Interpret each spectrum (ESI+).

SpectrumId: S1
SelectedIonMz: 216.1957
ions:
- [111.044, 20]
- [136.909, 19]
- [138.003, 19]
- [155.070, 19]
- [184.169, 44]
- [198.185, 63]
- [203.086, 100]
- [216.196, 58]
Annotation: C12H26NO2+; most likely C12H25NO2 as [M+H]+. No structure assigned. RT 64 s. Energy setting: 21.

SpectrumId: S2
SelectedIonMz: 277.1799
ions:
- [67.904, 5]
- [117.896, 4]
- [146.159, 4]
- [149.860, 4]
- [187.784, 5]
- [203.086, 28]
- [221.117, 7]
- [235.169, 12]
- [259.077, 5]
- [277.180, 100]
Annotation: Ion formula probably C17H25O3+. This scan alone may not settle the call. RT 65 s. Energy setting: 21.

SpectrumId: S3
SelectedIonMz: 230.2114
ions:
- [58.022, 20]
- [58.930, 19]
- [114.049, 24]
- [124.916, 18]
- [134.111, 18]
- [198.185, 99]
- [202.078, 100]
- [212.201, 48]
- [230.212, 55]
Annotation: Ion formula probably C13H28NO2+. RT 59 s. Energy setting: 21.

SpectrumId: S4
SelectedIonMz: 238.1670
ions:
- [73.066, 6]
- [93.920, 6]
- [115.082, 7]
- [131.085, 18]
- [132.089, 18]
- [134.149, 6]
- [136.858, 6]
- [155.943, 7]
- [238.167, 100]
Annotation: The ion is C18H21+. The selected precursor is its M+1 isotope peak. RT 60 s. Energy setting: 21.

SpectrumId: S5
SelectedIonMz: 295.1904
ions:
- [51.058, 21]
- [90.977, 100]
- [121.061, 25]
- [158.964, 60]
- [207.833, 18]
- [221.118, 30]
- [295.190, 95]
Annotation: Ion formula probably C17H27O4+. This ion alone may not settle the call. Some main peaks are unassigned, so the spectrum may be mixed. The spectrum may be mixed. RT 61 s. Energy setting: 21.

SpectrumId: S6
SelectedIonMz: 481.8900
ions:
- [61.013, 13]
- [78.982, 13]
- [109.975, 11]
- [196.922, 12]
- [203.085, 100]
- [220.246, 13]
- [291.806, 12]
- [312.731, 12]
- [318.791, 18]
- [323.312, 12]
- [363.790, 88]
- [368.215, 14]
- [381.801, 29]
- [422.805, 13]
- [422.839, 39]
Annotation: Reads as inorganic or metal-containing ion. (p = 0.80). RT 67 s. Energy setting: 21.

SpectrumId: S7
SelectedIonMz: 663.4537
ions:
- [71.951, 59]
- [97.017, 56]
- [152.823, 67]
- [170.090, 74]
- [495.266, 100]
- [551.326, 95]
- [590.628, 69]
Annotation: [M+H]+ of C42H63O4P; best candidate, uncertain: Tris(2,4-di-tert-butylphenyl)phosphate, CC(C)(C)c1ccc(OP(=O)(Oc2ccc(C(C)(C)C)cc2C(C)(C)C)Oc2ccc(C(C)(C)C)cc2C(C)(C)C)c(C(C)(C)C)c1. Some main peaks are unassigned, so the spectrum may be mixed. RT 66 s. Energy setting: 21.

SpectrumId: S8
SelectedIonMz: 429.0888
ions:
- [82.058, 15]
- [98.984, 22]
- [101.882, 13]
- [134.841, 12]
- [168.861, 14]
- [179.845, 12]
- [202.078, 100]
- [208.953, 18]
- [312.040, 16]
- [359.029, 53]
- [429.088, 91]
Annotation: Reads as siloxane background ion. This scan alone may not settle the call. (p = 0.93) The spectrum may be mixed. RT 59 s. Energy setting: 21.

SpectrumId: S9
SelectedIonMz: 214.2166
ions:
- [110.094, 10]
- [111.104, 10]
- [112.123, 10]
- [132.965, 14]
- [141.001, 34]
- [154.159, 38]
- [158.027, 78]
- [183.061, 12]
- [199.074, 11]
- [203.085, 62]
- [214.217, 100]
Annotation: Ion formula probably C13H28NO+. This spectrum alone may not be enough to confirm it. The spectrum may be mixed. RT 62 s. Energy setting: 21.

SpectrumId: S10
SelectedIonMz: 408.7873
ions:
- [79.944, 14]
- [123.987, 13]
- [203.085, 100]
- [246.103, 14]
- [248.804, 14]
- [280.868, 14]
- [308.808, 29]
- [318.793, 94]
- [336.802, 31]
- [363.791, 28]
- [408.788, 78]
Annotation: Reads as inorganic or metal-containing ion. (p = 0.80). RT 68 s. Energy setting: 21.

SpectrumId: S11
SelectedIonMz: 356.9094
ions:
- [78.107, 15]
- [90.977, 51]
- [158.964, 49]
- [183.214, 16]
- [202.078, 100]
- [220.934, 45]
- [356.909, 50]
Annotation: Reads as inorganic or metal-containing ion. (p = 0.80). RT 58 s. Energy setting: 21.

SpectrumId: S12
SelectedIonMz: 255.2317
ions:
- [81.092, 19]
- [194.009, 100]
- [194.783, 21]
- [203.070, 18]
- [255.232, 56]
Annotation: Ion formula probably C16H31O2+. Some main peaks are unassigned, so the spectrum may be mixed. RT 61 s. Energy setting: 21.

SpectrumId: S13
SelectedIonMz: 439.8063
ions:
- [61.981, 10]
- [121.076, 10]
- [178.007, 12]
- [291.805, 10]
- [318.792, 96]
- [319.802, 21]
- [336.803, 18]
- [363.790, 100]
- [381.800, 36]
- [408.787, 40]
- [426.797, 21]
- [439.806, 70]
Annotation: Reads as inorganic or metal-containing ion. (p = 0.80). RT 68 s. Energy setting: 21.

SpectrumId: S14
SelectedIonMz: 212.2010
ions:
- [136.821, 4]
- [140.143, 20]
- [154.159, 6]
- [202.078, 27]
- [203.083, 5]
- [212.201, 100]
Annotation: Ion formula probably C13H26NO+. RT 58 s. Energy setting: 21.

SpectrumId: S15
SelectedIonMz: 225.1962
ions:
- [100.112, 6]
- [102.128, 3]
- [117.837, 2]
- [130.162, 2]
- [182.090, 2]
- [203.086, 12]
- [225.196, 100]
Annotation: Ion formula probably C13H25N2O+. RT 65 s. Energy setting: 21.

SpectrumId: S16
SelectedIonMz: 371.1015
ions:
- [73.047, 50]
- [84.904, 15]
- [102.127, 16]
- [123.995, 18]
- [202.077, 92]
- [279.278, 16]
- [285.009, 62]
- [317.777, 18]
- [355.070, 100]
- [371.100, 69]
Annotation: Reads as siloxane background ion. This scan alone may not settle the call. (p = 0.93). RT 58 s. Energy setting: 21.

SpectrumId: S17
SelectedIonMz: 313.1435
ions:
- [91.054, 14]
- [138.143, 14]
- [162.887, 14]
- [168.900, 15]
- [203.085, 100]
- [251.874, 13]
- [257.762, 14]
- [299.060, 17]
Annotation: C19H21O4+; most likely C19H20O4 as [M+H]+. No structure assigned. (p = 0.74). RT 66 s. Energy setting: 21.
Peak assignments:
  m/z 203.085 C16H11+
  m/z 91.054 C7H7+

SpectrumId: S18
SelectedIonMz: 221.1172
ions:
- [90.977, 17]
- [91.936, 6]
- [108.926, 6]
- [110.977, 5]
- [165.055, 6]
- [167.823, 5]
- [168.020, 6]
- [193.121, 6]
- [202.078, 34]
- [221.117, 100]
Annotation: Ion formula probably C13H17O3+. This scan alone may not settle the call. RT 59 s. Energy setting: 21.

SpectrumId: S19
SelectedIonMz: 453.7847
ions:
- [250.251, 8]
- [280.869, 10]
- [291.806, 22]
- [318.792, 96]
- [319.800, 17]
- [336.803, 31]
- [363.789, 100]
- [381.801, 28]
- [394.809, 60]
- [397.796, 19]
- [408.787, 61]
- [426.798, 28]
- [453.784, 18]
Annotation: Reads as inorganic or metal-containing ion. (p = 0.80). RT 68 s. Energy setting: 21.

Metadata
Sample origin: Homo sapiens; human cytomegalovirus
Acquired on: Thermo Orbitrap Exploris 240
Preparation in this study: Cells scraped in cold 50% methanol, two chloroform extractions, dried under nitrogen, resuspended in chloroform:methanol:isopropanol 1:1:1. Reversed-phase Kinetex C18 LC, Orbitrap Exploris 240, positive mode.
Material: cultured primary fibroblast cells
Time: 72 hours post infection
Treatment: HCMV infection with vehicle (water)
Method: positive mode, reversed phase C18
Strain: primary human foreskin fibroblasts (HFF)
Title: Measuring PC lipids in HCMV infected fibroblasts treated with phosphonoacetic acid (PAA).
